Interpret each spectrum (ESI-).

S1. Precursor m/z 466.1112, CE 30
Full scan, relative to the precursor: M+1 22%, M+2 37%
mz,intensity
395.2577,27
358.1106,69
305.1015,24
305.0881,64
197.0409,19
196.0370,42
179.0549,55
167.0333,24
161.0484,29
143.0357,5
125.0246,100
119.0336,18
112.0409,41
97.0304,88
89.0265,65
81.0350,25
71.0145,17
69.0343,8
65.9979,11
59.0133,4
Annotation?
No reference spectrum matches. No confident formula. Low-mass fragments fit 125.0246 C6H5O3-, 112.0409 C5H6NO2-, 81.0350 C5H5O-, 71.0145 C3H3O2-. RT = 148 s

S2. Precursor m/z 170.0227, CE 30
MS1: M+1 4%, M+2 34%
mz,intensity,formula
134.0476,100,C5H4N5-
107.0367,21,C4H3N4-
92.0255,4,C4H2N3-
What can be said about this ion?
Tentatively Adenine, Nc1nc[nH]c2ncnc1-2 (C5H5N5, [M+Cl]-). RT = 155 s.
Ranked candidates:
- Adenine, Nc1nc[nH]c2ncnc1-2 as [M+Cl]-, p=0.52
- 6-chloro-6,7-dihydro-3H-purin-2-amine, NC1=NC(Cl)c2[nH]cnc2N1 as [M-H]-, p=0.12
- 2-Aminopurine, Nc1ncc2[nH]cnc2n1 as [M+Cl]-, p=0.07
- other, p=0.29

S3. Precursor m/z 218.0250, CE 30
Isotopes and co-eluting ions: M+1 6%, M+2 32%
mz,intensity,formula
168.0342,92,C4H10NO4S-
96.9601,100,HO4S-
79.9580,7,
Best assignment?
Tentative composition C5H13ClNO4S-. This ion alone may not settle the call. RT = 148 s

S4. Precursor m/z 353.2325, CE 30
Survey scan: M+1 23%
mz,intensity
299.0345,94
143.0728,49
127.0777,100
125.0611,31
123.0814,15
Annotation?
Tentative composition C20H33O5-. A better scan would help confirm this. RT = 163 s

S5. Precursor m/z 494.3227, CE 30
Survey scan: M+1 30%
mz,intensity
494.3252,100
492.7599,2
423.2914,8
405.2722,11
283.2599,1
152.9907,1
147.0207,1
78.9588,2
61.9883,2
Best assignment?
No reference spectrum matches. Candidate ion formulas, none certain: C24H49NO7P- 0.36. RT = 143 s

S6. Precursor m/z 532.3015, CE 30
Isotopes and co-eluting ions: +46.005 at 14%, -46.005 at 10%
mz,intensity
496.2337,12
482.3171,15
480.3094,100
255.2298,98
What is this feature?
Tentative composition C24H50ClNO7P-. What was isolated is the M+2 isotope of that ion. RT = 153 s

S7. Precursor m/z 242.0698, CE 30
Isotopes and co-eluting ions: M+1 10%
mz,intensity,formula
168.0333,100,C4H10NO4S-
96.9598,84,HO4S-
79.9579,6,
61.9889,47,
59.0142,54,C2H3O2-
Annotation?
Tentative composition C7H16NO6S-. This ion alone may not settle the call. RT = 144 s

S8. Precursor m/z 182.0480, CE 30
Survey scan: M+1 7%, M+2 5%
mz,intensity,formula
96.9605,100,HO4S-
95.9516,18,
79.9569,17,
What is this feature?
Tentative composition C5H12NO4S-. RT = 143 s

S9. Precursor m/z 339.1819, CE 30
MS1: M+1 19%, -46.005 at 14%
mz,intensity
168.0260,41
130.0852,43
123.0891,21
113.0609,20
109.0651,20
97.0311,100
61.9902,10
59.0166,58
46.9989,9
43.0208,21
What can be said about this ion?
Tentative composition C18H27O6-. Some main peaks are unassigned, so the spectrum may be mixed. RT = 147 s

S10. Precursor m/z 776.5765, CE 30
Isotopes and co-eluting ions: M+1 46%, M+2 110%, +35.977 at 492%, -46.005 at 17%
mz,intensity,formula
776.5673,12,
702.5458,100,C39H77NO7P-
253.2136,7,
What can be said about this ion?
Tentative composition C42H83NO9P-. Class: Glycerophospholipids. A better scan would help confirm this. RT = 142 s

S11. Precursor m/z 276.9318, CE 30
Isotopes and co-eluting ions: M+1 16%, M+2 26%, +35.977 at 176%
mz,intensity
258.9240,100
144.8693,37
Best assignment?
Likely inorganic or metal-containing ion. RT = 162 s

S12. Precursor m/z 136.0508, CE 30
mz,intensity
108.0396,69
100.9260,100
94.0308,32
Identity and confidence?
Tentative composition C6H6N3O-. A better scan would help confirm this. Some main peaks are unassigned, so the spectrum may be mixed. RT = 153 s

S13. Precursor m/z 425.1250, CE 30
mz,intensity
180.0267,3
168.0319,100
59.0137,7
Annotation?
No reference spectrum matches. No confident formula. Low-mass fragments fit 59.0137 C2H3O2-. The spectrum may be mixed. RT = 146 s

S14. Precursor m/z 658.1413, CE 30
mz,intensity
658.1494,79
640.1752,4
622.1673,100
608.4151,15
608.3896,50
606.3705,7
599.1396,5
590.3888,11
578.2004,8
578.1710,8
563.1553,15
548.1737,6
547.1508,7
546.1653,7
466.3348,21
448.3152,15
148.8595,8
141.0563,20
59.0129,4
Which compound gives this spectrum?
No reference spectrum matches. No confident formula. Precursor loses HCl to 622.1673. Low-mass fragments fit 141.0563 C7H9O3-. The spectrum may be mixed. RT = 159 s

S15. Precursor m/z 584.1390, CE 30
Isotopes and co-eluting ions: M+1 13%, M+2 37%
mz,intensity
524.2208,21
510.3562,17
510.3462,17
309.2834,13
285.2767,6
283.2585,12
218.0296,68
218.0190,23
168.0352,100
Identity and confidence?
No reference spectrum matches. Candidate ion formulas, none certain: C21H31NO16P- 0.08. RT = 148 s

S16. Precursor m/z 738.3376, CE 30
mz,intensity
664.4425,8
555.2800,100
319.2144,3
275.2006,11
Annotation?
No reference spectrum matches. Candidate ion formulas, none certain: C36H52NO15- 0.11. The spectrum may be mixed. RT = 142 s

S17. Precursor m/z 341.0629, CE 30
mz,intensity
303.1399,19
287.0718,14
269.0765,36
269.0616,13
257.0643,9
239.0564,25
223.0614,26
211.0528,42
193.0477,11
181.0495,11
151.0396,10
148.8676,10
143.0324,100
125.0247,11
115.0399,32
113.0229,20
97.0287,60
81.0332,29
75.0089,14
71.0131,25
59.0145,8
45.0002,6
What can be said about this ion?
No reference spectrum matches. No confident formula. Low-mass fragments fit 125.0247 C6H5O3-, 115.0399 C5H7O3-, 75.0089 C2H3O3-, 71.0131 C3H3O2-, 59.0145 C2H3O2-. RT = 160 s

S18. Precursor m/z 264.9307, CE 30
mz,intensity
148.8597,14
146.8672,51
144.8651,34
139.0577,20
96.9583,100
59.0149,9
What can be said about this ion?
Likely inorganic or metal-containing ion. A better scan would help confirm this. The spectrum may be mixed. RT = 162 s

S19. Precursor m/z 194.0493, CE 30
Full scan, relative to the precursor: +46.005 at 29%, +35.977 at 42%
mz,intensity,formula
194.0525,22,
179.0573,21,
96.9604,100,HO4S-
Annotation?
Tentative composition C6H12NO4S-. A better scan would help confirm this. RT = 146 s

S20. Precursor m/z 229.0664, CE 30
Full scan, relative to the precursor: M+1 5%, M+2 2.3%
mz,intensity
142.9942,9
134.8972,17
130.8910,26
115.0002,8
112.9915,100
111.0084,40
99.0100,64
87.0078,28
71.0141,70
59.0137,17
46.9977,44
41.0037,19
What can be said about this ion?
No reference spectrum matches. No confident formula. Low-mass fragments fit 111.0084 C5H3O3-, 71.0141 C3H3O2-, 59.0137 C2H3O2-, 41.0037 C2HO-. RT = 158 s

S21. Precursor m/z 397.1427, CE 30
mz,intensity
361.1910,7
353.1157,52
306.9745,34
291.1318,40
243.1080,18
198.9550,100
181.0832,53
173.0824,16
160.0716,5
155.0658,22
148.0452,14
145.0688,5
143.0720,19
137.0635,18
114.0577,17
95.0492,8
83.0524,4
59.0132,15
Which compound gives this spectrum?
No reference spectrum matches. No confident formula. Low-mass fragments fit 143.0720 C7H11O3-, 59.0132 C2H3O2-. The spectrum may be mixed. RT = 159 s

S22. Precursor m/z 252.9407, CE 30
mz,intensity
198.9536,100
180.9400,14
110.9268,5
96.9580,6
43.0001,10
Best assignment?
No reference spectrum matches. No confident formula. The spectrum may be mixed. RT = 162 s

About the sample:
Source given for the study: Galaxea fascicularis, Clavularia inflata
Mass spectrometer: ABI Sciex 6600 TripleTOF
This injection: method: HILIC, negative mode; material: whole coral holobiont; time: 72 h; treatment: control (27 °C); chromatography: HILIC; ACQUITY UPLC BEH Amide (100 x 2.1mm,1.7um)
Data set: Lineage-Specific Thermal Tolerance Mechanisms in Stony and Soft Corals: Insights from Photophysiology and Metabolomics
